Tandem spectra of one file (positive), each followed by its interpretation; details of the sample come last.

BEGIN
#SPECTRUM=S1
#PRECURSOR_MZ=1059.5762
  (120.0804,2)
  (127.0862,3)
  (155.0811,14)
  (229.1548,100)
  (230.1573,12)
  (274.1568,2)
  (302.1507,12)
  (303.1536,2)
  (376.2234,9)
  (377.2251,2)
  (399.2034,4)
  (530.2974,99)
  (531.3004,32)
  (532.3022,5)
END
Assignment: The ion is C54H79N10O12+. RT 335 s.

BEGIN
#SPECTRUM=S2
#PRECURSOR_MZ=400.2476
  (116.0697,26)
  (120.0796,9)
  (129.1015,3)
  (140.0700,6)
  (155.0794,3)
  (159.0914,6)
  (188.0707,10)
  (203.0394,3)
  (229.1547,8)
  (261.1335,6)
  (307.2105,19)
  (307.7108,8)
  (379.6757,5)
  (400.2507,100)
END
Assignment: Reads as metal adduct ion. RT 336 s.

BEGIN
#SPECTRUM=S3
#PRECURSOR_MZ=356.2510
  (95.0843,2)
  (98.0953,29) (C6H12N+)
  (112.1104,3)
  (116.0697,5) (C5H10NO2+)
  (154.1585,100) (C10H20N+)
  (155.1615,13)
  (197.1643,18) (C11H21N2O+ (loss of C7H13NO3))
  (198.1677,2)
  (211.1804,23) (C12H23N2O+ (loss of C6H11NO3))
  (212.1827,3)
  (239.1752,11) (C13H23N2O2+ (loss of C5H11NO2))
  (243.1703,73)
  (244.1732,9)
  (356.2542,7) (precursor)
END
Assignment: Likely formula C18H33N3O4 ([M+H]+, ion C18H34N3O4+). Likely class: Carboxylic acids and derivatives. This scan alone may not settle the call. RT 339 s.

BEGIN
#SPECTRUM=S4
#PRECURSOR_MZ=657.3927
  (126.0542,3)
  (169.1331,2)
  (171.1491,8) (C9H19N2O+)
  (195.1125,3)
  (197.1286,4) (C10H17N2O2+)
  (199.1440,14) (C10H19N2O2+)
  (263.1390,36)
  (264.1425,5)
  (298.2124,3)
  (360.1917,100)
  (361.1949,19)
  (362.1978,3)
  (459.2604,4) (C24H35N4O5+ (loss of C10H18N2O2))
  (657.3958,4) (precursor)
END
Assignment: Likely CC(C)C(N)C(=O)NC(C(=O)NC(C(=O)N1CCCC1C(=O)N1CCCC1C(=O)NC(Cc1ccccc1)C(=O)O)C(C)C)C(C)C or a close isomer (C34H52N6O7, [M+H]+). Likely class: Polypeptides. RT 340 s.
Ranked candidates for C34H52N6O7 [M+H]+: CC(C)C(N)C(=O)NC(C(=O)NC(C(=O)N1CCCC1C(=O)N1CCCC1C(=O)NC(Cc1ccccc1)C(=O)O)C(C)C)C(C)C 0.72; other 0.28

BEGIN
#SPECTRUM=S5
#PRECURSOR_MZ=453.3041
  (98.0951,22) (C6H12N+)
  (112.1118,27) (C7H14N+)
  (116.0697,38) (C5H10NO2+)
  (120.0802,16)
  (134.0706,21) (C7H8N3+)
  (154.1576,28) (C10H20N+)
  (195.1488,27) (C11H19N2O+)
  (211.1804,50) (C12H23N2O+)
  (215.1384,100) (C10H19N2O3+)
  (239.1757,36)
  (247.1560,12) (C13H19N4O+)
  (293.1605,17) (C14H21N4O3+ (loss of C9H20O2))
  (340.2232,28)
  (453.3047,16) (precursor)
END
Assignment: Tentative composition C23H41N4O5+. This scan alone may not settle the call. RT 341 s.

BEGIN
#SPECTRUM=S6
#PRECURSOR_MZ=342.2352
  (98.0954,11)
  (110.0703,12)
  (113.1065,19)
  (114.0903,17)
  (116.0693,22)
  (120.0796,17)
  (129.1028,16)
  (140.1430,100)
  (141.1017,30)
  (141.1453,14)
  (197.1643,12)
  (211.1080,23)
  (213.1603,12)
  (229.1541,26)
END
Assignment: By mass alone: 140.1430 C9H18N+, 116.0693 C5H10NO2+, 113.1065 C6H13N2+, 98.0954 C6H12N+. Tentative formulas, best first: C17H32N3O4+ (92% of fragment height). RT 342 s.

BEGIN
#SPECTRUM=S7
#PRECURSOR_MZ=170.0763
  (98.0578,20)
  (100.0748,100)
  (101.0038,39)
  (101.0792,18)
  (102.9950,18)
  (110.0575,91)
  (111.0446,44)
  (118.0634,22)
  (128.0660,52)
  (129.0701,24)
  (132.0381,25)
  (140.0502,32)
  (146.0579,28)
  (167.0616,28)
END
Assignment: Precursor loses C2H2O to 128.0660. RT 343 s.

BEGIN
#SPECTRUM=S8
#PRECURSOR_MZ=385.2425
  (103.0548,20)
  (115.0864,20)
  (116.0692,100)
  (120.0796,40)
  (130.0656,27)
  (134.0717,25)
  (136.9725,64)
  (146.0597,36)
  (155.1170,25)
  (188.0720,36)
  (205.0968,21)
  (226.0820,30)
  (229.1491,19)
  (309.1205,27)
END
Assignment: By mass alone: 116.0692 C5H10NO2+, 115.0864 C5H11N2O+. RT 349 s.

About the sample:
Species: Photorhabdus or Xenorhabdus
Mass spectrometer: impact
Preparation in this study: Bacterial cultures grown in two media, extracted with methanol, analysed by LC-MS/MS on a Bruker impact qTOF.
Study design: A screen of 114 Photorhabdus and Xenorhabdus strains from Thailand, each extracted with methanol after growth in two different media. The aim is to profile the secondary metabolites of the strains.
Method: Bruker impact qTOF LC-MS/MS
Extract: methanol
Material: bacterial culture extract
Dataset: PhotoXeno Thai screen
Repository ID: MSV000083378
